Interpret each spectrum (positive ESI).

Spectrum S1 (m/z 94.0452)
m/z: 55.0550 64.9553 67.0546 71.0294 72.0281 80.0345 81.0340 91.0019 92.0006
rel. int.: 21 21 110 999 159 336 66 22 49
Not annotated. Elutes at 1.9 min.

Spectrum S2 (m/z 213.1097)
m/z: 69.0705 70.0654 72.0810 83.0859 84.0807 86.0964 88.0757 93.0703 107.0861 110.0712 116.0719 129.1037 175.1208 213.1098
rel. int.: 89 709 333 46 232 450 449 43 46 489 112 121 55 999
By mass alone: 88.0757 C4H10NO+, 84.0807 C5H10N+, 83.0859 C6H11+, 72.0810 C4H10N+, 70.0654 C4H8N+, 69.0705 C5H9+. Often a marker: 84.0807 (lysine or pipecolate immonium), 70.0654 (proline immonium); isomers are possible. Elutes at 1.9 min.

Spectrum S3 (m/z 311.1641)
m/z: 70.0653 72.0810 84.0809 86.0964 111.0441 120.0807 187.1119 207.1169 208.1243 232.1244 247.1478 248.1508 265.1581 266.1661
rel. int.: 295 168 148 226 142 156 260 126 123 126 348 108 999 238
Losses from the precursor: CH2O2 to 265.1581, CH2O2 + H2O to 247.1478. By mass alone: 120.0807 C8H10N+, 86.0964 C5H12N+, 84.0809 C5H10N+, 72.0810 C4H10N+, 70.0653 C4H8N+. Often a marker: 120.0807 (phenylalanine immonium), 86.0964 (leucine or isoleucine immonium), 70.0653 (proline immonium); isomers are possible. Elutes at 1.9 min.

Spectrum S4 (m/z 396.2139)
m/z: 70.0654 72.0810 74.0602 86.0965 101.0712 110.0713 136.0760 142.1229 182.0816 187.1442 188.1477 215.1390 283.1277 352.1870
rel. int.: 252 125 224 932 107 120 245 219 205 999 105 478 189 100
Ion C19H30N3O6+, likely [M+H]+ of C19H29N3O6; structure open. Likely class: Polypeptides. Estimated probability 0.98. Elutes at 1.9 min.
Candidates for C19H29N3O6 [M+H]+, with the chance of each: Thr-Leu-Tyr, CC(C)CC(NC(=O)C(N)C(C)O)C(=O)NC(Cc1ccc(O)cc1)C(=O)O: 27% | Thr-Ile-Tyr, CCC(C)C(NC(=O)C(N)C(C)O)C(=O)NC(Cc1ccc(O)cc1)C(=O)O: 11% | something else: 62%
Peak formulas, by exact mass: m/z 70.0654 C4H8N+ | m/z 72.0810 C4H10N+ | m/z 74.0602 C3H8NO+ | m/z 86.0965 C5H12N+ | m/z 101.0712 C4H9N2O+ | m/z 110.0713 C5H8N3+ | m/z 136.0760 C8H10NO+ | m/z 142.1229 C8H16NO+ | m/z 182.0816 C9H12NO3+ | m/z 187.1442 C9H19N2O2+ | m/z 215.1390 C10H19N2O3+ (loss of C9H11NO3) | m/z 283.1277 C13H19N2O5+ (loss of C6H11NO) | m/z 352.1870 C17H26N3O5+ (loss of C2H4O)

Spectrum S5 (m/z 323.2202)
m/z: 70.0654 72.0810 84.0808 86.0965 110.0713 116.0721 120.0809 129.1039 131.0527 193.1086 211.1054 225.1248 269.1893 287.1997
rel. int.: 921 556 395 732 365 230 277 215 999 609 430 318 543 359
Losses from the precursor: 2 H2O to 287.1997, 3 H2O to 269.1893. By mass alone: 120.0809 C8H10N+, 86.0965 C5H12N+, 84.0808 C5H10N+, 72.0810 C4H10N+, 70.0654 C4H8N+. Often a marker: 120.0809 (phenylalanine immonium), 86.0965 (leucine or isoleucine immonium), 84.0808 (lysine or pipecolate immonium); isomers are possible. Elutes at 1.9 min.

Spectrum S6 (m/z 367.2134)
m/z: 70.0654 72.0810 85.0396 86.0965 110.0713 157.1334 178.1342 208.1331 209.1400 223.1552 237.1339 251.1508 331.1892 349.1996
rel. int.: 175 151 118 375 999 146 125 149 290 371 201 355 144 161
By mass alone: 86.0965 C5H12N+, 85.0396 C3H5N2O+, 72.0810 C4H10N+, 70.0654 C4H8N+. Often a marker: 86.0965 (leucine or isoleucine immonium), 70.0654 (proline immonium); isomers are possible. Candidate ion formulas, none certain: C21H27N4O2+ (88% of fragment height). Elutes at 2.0 min.

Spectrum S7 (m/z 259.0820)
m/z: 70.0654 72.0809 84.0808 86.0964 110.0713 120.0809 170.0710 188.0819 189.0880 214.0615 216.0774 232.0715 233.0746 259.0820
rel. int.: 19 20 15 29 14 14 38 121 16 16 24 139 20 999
Ion C12H11N4O3+, likely [M+H]+ of C12H10N4O3; structure open. Likely class: Pteridines and derivatives. Estimated probability 0.85. Elutes at 2.0 min.
Candidates for C12H10N4O3 [M+H]+, with the chance of each: 11-hydroxylumichrome, Cc1cc2nc3[nH]c(=O)[nH]c(=O)c3nc2cc1CO: 17% | 8-methoxy-7-methyl-1H-benzo[g]pteridine-2,4-dione, COc1cc2nc3[nH]c(=O)[nH]c(=O)c3nc2cc1C: 4% | 8-(hydroxymethyl)-7-methyl-1H-benzo[g]pteridine-2,4-dione, Cc1cc2nc3c(=O)[nH]c(=O)nc-3[nH]c2cc1CO (in silico): 3% | something else: 76%
Peak formulas, by exact mass: m/z 170.0710 C10H8N3+ (loss of C2H3NO3) | m/z 188.0819 C10H10N3O+ (loss of C2HNO2) | m/z 214.0615 C11H8N3O2+ (loss of CH3NO) | m/z 216.0774 C11H10N3O2+ (loss of HNCO) | m/z 232.0715 C11H10N3O3+ (loss of HCN) | m/z 259.0820 C12H11N4O3+ (precursor)

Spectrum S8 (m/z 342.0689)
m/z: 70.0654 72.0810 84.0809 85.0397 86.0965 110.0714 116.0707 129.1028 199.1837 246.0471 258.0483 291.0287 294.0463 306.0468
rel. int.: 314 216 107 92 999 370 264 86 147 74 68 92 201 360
Losses from the precursor: 2 H2O to 306.0468. By mass alone: 129.1028 C6H13N2O+, 116.0707 C5H10NO2+, 86.0965 C5H12N+, 85.0397 C3H5N2O+, 84.0809 C5H10N+, 72.0810 C4H10N+, 70.0654 C4H8N+. Often a marker: 86.0965 (leucine or isoleucine immonium), 70.0654 (proline immonium); isomers are possible. Candidate ion formulas, none certain: C11H12N5O8+ (75% of fragment height). Elutes at 2.0 min.

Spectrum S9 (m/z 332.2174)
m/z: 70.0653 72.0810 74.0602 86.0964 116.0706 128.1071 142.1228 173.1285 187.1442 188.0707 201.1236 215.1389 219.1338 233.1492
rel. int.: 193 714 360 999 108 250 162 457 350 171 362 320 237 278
Ion C15H30N3O5+, likely [M+H]+ of C15H29N3O5; structure open. Estimated probability 0.98. Elutes at 2.0 min.
Candidates for C15H29N3O5 [M+H]+, with the chance of each: Leu-Thr-Val, CC(C)CC(N)C(=O)NC(C(=O)NC(C(=O)O)C(C)C)C(C)O: 7% | Val-Thr-Leu, CC(C)CC(NC(=O)C(NC(=O)C(N)C(C)C)C(C)O)C(=O)O: 7% | something else: 86%
Peak formulas, by exact mass: m/z 70.0653 C4H8N+ | m/z 72.0810 C4H10N+ | m/z 74.0602 C3H8NO+ | m/z 86.0964 C5H12N+ | m/z 116.0706 C5H10NO2+ | m/z 128.1071 C7H14NO+ | m/z 142.1228 C8H16NO+ (loss of C7H14N2O4) | m/z 173.1285 C8H17N2O2+ (loss of C7H13NO3) | m/z 187.1442 C9H19N2O2+ (loss of C6H11NO3) | m/z 201.1236 C9H17N2O3+ (loss of C6H13NO2) | m/z 215.1389 C10H19N2O3+ (loss of C5H11NO2) | m/z 219.1338 C9H19N2O4+ (loss of C6H11NO) | m/z 233.1492 C10H21N2O4+ (loss of C5H9NO)

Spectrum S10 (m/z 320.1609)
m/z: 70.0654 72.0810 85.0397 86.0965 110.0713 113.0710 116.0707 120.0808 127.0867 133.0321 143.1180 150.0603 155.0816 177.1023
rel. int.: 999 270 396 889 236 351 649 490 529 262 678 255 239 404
Best ion formula, uncertain: C16H22N3O4+. Estimated probability 0.72. Elutes at 2.0 min.
Candidates for C16H21N3O4 [M+H]+, with the chance of each: Pro-Gly-Phe, O=C(CNC(=O)C1CCCN1)NC(Cc1ccccc1)C(=O)O: 13% | Phe-Pro-Gly, NC(Cc1ccccc1)C(=O)N1CCCC1C(=O)NCC(=O)O: 8% | Gly-Pro-Phe, NCC(=O)N1CCCC1C(=O)NC(Cc1ccccc1)C(=O)O: 6% | something else: 73%
Peak formulas, by exact mass: m/z 70.0654 C4H8N+ | m/z 72.0810 C4H10N+ | m/z 85.0397 C3H5N2O+ | m/z 86.0965 C5H12N+ | m/z 110.0713 C5H8N3+ | m/z 113.0710 C5H9N2O+ | m/z 116.0707 C5H10NO2+ | m/z 120.0808 C8H10N+ | m/z 127.0867 C6H11N2O+ (loss of C10H11NO3) | m/z 143.1180 C7H15N2O+ (loss of C9H7NO3) | m/z 155.0816 C7H11N2O2+ (loss of C9H11NO2) | m/z 177.1023 C10H13N2O+ (loss of C6H9NO3)

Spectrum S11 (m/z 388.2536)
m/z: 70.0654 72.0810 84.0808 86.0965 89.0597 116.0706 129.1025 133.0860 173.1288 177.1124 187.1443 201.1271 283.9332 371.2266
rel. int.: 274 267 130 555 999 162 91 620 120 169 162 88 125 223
Composition C16H38NO9+; not identified further. A better scan would help confirm this. Estimated probability 0.94. Elutes at 2.0 min.
Peak formulas, by exact mass: m/z 89.0597 C4H9O2+ | m/z 133.0860 C6H13O3+ | m/z 177.1124 C8H17O4+ | m/z 201.1271 C14H17O+ (loss of C2H21NO8) | m/z 371.2266 C16H35O9+ (loss of NH3)

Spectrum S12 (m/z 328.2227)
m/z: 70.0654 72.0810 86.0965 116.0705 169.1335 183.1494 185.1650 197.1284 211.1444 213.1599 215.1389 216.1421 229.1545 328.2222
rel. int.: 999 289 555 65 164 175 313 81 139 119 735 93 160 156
Tentatively CCC(C)C(NC(=O)C1CCCN1C(=O)C(N)C(C)C)C(=O)O or a related isomer (C16H29N3O4, [M+H]+). Estimated probability 0.52. Elutes at 2.0 min.
Candidates for C16H29N3O4 [M+H]+, with the chance of each: Ile-Pro-Val, CCC(C)C(N)C(=O)N1CCCC1C(=O)NC(C(=O)O)C(C)C: 28% | Leu-Pro-Val, CC(C)CC(N)C(=O)N1CCCC1C(=O)NC(C(=O)O)C(C)C: 10% | CCC(C)C(NC(=O)C1CCCN1C(=O)C(N)C(C)C)C(=O)O: 3% | something else: 59%
Peak formulas, by exact mass: m/z 70.0654 C4H8N+ | m/z 72.0810 C4H10N+ | m/z 86.0965 C5H12N+ | m/z 116.0705 C5H10NO2+ | m/z 169.1335 C9H17N2O+ (loss of C7H13NO3) | m/z 183.1494 C10H19N2O+ (loss of C6H11NO3) | m/z 185.1650 C10H21N2O+ (loss of C6H9NO3) | m/z 197.1284 C10H17N2O2+ (loss of C6H13NO2) | m/z 211.1444 C11H19N2O2+ (loss of C5H11NO2) | m/z 213.1599 C11H21N2O2+ (loss of C5H9NO2) | m/z 215.1389 C10H19N2O3+ (loss of C6H11NO) | m/z 229.1545 C11H21N2O3+ (loss of C5H9NO) | m/z 328.2222 C16H30N3O4+ (precursor)

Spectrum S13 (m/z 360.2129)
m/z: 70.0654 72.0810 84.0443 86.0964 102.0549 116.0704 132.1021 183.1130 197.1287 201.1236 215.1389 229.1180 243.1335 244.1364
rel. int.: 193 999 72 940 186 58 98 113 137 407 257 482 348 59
Ion C16H30N3O6+, likely [M+H]+ of C16H29N3O6; structure open. Estimated probability 1.00. Elutes at 2.0 min.
Candidates for C16H29N3O6 [M+H]+, with the chance of each: Val-Glu-Ile, CCC(C)C(NC(=O)C(CCC(=O)O)NC(=O)C(N)C(C)C)C(=O)O: 7% | Glu-Val-Ile, CCC(C)C(NC(=O)C(NC(=O)C(N)CCC(=O)O)C(C)C)C(=O)O: 3% | something else: 90%
Peak formulas, by exact mass: m/z 70.0654 C4H8N+ | m/z 72.0810 C4H10N+ | m/z 84.0443 C4H6NO+ | m/z 86.0964 C5H12N+ | m/z 102.0549 C4H8NO2+ | m/z 116.0704 C5H10NO2+ | m/z 132.1021 C6H14NO2+ | m/z 183.1130 C9H15N2O2+ (loss of C7H15NO4) | m/z 197.1287 C10H17N2O2+ (loss of C6H13NO4) | m/z 201.1236 C9H17N2O3+ (loss of C7H13NO3) | m/z 215.1389 C10H19N2O3+ (loss of C6H11NO3) | m/z 229.1180 C10H17N2O4+ (loss of C6H13NO2) | m/z 243.1335 C11H19N2O4+ (loss of C5H11NO2)

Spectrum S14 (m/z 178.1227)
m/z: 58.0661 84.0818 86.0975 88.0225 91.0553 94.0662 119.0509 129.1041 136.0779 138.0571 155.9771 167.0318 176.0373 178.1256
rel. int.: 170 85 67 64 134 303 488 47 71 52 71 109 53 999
By mass alone: 58.0661 C3H8N+. Elutes at 2.0 min.

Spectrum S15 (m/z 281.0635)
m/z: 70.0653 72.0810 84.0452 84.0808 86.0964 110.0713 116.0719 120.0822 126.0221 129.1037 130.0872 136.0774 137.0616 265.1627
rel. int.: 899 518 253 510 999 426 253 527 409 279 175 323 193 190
Best ion formula, uncertain: C12H10N4NaO3+. Another ion of the same compound would help confirm this. Elutes at 2.0 min.

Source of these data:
Source: Mus musculus
Acquired on: Q-Exactive
Preparation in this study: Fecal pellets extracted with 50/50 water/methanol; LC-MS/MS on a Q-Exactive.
Medium: high-fat diet
Cage: 4
Material: feces
Setting: On counter
Treatment: room air control
Dose: 8 weeks
Extract: 50/50 water/methanol
Genotype: LDLR knockout
Time: collection 8
Latitude and longitude as deposited: 32.84 N, 117.26 W
Dataset: Mouse Fecal Metabolites
MassIVE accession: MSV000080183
